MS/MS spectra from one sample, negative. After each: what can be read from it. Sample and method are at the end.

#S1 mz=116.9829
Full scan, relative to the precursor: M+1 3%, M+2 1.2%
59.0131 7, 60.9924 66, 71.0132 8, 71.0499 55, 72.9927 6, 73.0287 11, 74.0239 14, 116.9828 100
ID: Ion C3HO5-, likely [M-H]- of C3H2O5; structure open. Elutes at 380 s. Energy setting: 40.

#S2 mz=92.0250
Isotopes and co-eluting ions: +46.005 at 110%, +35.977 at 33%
62.9967 3, 65.0139 100 <C3HN2- loss of HCN>, 92.0250 15 <C4H2N3- (precursor)>
ID: Ion C4H2N3-, likely [M-H]- of C4H3N3; structure open. Likely class: Organonitrogen compounds. This scan alone may not settle the call. Elutes at 375 s. Energy setting: 40.
Possible structures for C4H3N3 [M-H]- (probability): 0.43 2-(aminomethylidene)propanedinitrile, N#CC(C#N)=CN; 0.04 2-aminobut-2-enedinitrile, N#CC=C(N)C#N; 0.03 1H-pyrazole-4-carbonitrile, N#Cc1cn[nH]c1; 0.50 something else

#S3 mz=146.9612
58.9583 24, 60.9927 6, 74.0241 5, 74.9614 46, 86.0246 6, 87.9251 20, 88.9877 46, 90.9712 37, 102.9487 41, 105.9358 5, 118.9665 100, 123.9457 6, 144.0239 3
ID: Likely inorganic or metal-containing ion. The spectrum may be mixed. Elutes at 378 s. Energy setting: 40.

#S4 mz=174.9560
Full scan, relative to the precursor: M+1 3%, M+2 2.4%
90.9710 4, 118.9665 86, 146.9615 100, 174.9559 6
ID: Likely calcium adduct ion: CaC3H3O6-. Elutes at 372 s. Energy setting: 40.

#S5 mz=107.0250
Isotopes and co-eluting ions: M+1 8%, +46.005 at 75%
65.0137 34 <C3HN2- loss of C2H2O>, 65.9980 100 <C3NO- loss of C2H3N>, 89.0828 19
ID: Ion C5H3N2O-, likely [M-H]- of C5H4N2O; structure open. This scan alone may not settle the call. Elutes at 370 s. Energy setting: 40.
Possible structures for C5H4N2O [M-H]- (probability): 0.11 5-Methylisoxazole-3-carbonitrile, Cc1cc(C#N)no1; 0.89 something else

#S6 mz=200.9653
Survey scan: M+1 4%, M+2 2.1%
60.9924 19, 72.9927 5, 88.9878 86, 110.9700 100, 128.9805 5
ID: Likely inorganic or metal-containing ion. Elutes at 370 s. Energy setting: 40.

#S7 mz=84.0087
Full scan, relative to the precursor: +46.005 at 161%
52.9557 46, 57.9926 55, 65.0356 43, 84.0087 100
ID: Ion formula probably C3H2NO2-. Another ion of the same compound would help confirm this. Elutes at 370 s. Energy setting: 40.

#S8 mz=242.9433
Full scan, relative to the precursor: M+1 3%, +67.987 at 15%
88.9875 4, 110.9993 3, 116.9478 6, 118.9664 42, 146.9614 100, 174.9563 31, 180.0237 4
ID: Likely inorganic or metal-containing ion. Elutes at 365 s. Energy setting: 40.

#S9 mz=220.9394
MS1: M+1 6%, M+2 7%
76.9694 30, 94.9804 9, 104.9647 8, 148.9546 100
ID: Likely inorganic or metal-containing ion. Elutes at 365 s. Energy setting: 40.

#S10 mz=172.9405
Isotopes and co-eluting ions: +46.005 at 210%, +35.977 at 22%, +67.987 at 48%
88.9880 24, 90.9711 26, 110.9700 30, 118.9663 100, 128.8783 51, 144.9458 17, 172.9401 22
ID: Likely inorganic or metal-containing ion. Elutes at 374 s. Energy setting: 40.

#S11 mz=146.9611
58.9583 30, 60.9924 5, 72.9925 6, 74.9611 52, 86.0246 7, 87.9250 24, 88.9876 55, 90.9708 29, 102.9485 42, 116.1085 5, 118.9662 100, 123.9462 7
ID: Likely inorganic or metal-containing ion. The spectrum may be mixed. Elutes at 366 s. Energy setting: 40.

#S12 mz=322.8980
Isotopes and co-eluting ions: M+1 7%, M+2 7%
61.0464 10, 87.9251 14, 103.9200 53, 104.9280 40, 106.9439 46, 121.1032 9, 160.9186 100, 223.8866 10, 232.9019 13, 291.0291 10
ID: Likely inorganic or metal-containing ion. Elutes at 371 s. Energy setting: 40.

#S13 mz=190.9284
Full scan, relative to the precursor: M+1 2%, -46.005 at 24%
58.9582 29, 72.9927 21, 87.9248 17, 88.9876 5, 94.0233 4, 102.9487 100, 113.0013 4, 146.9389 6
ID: Likely inorganic or metal-containing ion. Elutes at 368 s. Energy setting: 40.

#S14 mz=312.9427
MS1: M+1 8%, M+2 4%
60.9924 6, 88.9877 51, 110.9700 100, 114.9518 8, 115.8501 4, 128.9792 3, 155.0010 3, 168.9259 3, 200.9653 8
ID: Likely inorganic or metal-containing ion. Elutes at 378 s. Energy setting: 40.

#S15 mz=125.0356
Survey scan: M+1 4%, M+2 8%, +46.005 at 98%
65.9982 100 <C3NO- loss of C2H5NO>, 67.0296 79 <C3H3N2- loss of C2H2O2>, 82.0296 83 <C4H4NO- loss of HNCO>, 96.9600 79
ID: Ion formula C5H5N2O2-; adduct and structure open. This scan alone may not settle the call. Elutes at 374 s. Energy setting: 40.

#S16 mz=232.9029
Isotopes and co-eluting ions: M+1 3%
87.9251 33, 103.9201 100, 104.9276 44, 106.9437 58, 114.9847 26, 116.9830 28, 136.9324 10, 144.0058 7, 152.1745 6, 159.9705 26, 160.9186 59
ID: Likely inorganic or metal-containing ion. Elutes at 366 s. Energy setting: 40.

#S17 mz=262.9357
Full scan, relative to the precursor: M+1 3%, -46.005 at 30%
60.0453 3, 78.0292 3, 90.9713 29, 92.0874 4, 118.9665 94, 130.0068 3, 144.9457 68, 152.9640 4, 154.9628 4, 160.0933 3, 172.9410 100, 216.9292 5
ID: Likely inorganic or metal-containing ion. Elutes at 367 s. Energy setting: 40.

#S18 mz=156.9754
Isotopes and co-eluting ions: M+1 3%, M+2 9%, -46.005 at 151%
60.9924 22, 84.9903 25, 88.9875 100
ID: Likely magnesium adduct ion: MgC5H2O3Na-. Elutes at 373 s. Energy setting: 40.

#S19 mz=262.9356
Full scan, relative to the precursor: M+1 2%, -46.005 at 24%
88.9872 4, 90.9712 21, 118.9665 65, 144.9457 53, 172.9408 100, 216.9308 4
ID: Likely inorganic or metal-containing ion. Elutes at 378 s. Energy setting: 40.

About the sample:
Organism: Canis lupus familiaris
MS platform: Thermo Q Exactive Orbitrap
Preparation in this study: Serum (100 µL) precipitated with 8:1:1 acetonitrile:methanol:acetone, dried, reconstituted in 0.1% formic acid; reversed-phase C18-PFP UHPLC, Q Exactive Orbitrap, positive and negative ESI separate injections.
Material: serum
Sample: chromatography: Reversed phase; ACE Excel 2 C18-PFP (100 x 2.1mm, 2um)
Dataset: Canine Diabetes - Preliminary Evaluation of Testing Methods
